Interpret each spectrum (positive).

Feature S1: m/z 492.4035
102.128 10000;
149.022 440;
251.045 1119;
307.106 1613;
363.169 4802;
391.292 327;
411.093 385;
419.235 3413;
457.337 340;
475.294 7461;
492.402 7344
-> Tentative composition C30H54NO4+. This spectrum alone may not be enough to confirm it. RT 3.4 min.

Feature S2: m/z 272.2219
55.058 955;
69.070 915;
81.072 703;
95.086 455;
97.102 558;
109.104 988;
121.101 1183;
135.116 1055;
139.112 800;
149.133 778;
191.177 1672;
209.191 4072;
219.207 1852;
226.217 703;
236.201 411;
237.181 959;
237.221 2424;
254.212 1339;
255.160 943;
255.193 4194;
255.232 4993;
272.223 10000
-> Tentative composition C15H30NO3+. RT 3.2 min.

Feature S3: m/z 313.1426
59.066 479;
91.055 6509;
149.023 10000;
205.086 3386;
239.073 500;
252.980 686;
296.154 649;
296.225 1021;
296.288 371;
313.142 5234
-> [M+H]+ of C19H20O4; a weak lead is Benzyl butyl phthalate, CCCCOC(=O)c1ccccc1C(=O)OCc1ccccc1 or something close to it. This spectrum alone may not be enough to confirm it. RT 3.4 min.
Possible structures for C19H20O4 [M+H]+ (probability): Benzyl butyl phthalate, CCCCOC(=O)c1ccccc1C(=O)OCc1ccccc1: 54%; something else: 46%
Assigned peaks: 91.055: C7H7+; 149.023: C8H5O3+ (C11H16O lost); 205.086: C12H13O3+ (C7H8O lost); 313.142: C19H21O4+ (precursor)

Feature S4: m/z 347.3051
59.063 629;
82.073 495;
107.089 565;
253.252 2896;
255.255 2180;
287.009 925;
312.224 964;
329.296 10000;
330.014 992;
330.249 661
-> Ion formula C20H41O4+; adduct and structure open. The selected precursor is its M+2 isotope peak. RT 3.2 min.

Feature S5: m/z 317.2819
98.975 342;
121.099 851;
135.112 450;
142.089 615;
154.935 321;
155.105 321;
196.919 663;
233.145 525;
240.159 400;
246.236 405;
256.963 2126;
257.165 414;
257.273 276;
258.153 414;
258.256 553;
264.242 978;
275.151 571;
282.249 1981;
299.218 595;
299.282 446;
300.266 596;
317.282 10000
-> No annotation. RT 3.2 min.

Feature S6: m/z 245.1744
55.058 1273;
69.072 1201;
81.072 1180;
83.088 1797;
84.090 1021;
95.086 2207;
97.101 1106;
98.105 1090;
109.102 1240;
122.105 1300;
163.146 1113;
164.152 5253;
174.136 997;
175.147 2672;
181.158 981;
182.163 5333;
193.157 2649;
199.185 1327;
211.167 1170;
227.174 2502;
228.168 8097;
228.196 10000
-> Ion C13H25O4+, likely [M+H]+ of C13H24O4; structure open. Much of the strong signal is not assigned to this ion. RT 3.3 min.

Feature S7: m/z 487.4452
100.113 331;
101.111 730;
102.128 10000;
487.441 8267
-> Candidate ion formulas, none certain: C28H59N2O4+ 0.18. Small ions: 102.128 C6H16N+. RT 3.3 min.

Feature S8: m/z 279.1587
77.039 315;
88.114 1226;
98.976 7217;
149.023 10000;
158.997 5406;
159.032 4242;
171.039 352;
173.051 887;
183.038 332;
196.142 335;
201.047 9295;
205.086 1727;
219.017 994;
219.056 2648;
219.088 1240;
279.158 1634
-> Tentative composition C16H23O4+. May be an in-source fragment. RT 3.4 min.

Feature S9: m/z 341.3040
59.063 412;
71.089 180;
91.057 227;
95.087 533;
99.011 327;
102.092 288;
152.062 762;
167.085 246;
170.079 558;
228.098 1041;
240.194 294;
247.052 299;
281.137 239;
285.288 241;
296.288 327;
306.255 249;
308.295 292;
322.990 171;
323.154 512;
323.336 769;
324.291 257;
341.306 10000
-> Tentative composition C21H41O3+. Another ion of the same compound would help confirm this. RT 3.5 min.

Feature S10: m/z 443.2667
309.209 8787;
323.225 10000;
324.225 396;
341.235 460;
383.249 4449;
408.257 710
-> Candidate ion formulas, none certain: C29H35N2O2+ 0.32. RT 3.2 min.

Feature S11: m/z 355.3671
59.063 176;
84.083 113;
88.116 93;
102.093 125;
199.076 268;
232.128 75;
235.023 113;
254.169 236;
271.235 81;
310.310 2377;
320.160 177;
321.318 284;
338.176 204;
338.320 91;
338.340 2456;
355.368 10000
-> Tentative composition C22H47N2O+. A better scan would help confirm this. RT 3.5 min.
Possible structures for C22H46N2O [M+H]+ (probability): N-[2-(dimethylamino)ethyl]octadecanamide, CCCCCCCCCCCCCCCCCC(=O)NCCN(C)C: 24%; N-[2-(dimethylamino)ethyl]-16-methylheptadecanamide, CC(C)CCCCCCCCCCCCCCC(=O)NCCN(C)C: 7%; N-[3-(dimethylamino)propyl]heptadecanamide, CCCCCCCCCCCCCCCCC(=O)NCCCN(C)C: 3%; something else: 66%
Assigned peaks: 310.310: C20H40NO+ (C2H7N lost); 338.340: C22H44NO+ (NH3 lost); 355.368: C22H47N2O+ (precursor)

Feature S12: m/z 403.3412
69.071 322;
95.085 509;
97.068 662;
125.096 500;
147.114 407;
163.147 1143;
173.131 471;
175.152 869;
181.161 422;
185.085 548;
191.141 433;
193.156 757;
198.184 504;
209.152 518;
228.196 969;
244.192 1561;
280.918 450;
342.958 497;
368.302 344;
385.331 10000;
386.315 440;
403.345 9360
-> Tentative composition C24H43N4O+. A better scan would help confirm this. RT 3.5 min.
Assigned peaks: 95.085: C7H11+; 125.096: C8H13O+; 163.147: C12H19+; 244.192: C16H24N2+•; 385.331: C24H41N4+ (H2O lost); 386.315: C24H40N3O+ (NH3 lost); 403.345: C24H43N4O+ (precursor)

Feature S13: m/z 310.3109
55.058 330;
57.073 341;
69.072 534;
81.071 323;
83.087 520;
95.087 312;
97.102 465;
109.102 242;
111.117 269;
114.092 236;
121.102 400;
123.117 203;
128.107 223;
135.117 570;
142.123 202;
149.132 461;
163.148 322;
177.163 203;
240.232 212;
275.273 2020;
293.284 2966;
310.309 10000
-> Tentative composition C20H40NO+. RT 3.5 min.
Assigned peaks: 109.102: C8H13+; 111.117: C8H15+ (C12H25NO lost); 114.092: C6H12NO+ (C14H28 lost); 121.102: C9H13+ (C11H27NO lost); 123.117: C9H15+ (C11H25NO lost); 128.107: C7H14NO+ (C13H26 lost); 135.117: C10H15+ (C10H25NO lost); 142.123: C8H16NO+ (C12H24 lost); 149.132: C11H17+ (C9H23NO lost); 163.148: C12H19+ (C8H21NO lost); 240.232: C15H30NO+ (C5H10 lost); 275.273: C20H35+ (H2O + NH3 lost); 293.284: C20H37O+ (NH3 lost); 310.309: C20H40NO+ (precursor)

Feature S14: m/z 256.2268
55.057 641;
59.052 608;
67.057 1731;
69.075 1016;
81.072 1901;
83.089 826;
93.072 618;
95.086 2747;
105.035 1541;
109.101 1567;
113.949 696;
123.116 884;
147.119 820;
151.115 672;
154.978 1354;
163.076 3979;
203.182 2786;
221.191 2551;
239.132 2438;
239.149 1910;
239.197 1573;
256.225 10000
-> Tentative composition C15H30NO2+. RT 3.2 min.

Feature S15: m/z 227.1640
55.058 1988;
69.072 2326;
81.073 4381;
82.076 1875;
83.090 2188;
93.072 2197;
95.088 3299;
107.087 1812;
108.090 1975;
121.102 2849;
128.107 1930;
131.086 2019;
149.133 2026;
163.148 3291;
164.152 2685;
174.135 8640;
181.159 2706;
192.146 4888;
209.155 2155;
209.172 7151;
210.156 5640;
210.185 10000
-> Tentative composition C13H23O3+. Another ion of the same compound would help confirm this. RT 3.3 min.

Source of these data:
Species: Homo sapiens
Strain: GSC 8-11
Material: cultured cells
Genotype: ACADM knockdown (shACADM4)
Study: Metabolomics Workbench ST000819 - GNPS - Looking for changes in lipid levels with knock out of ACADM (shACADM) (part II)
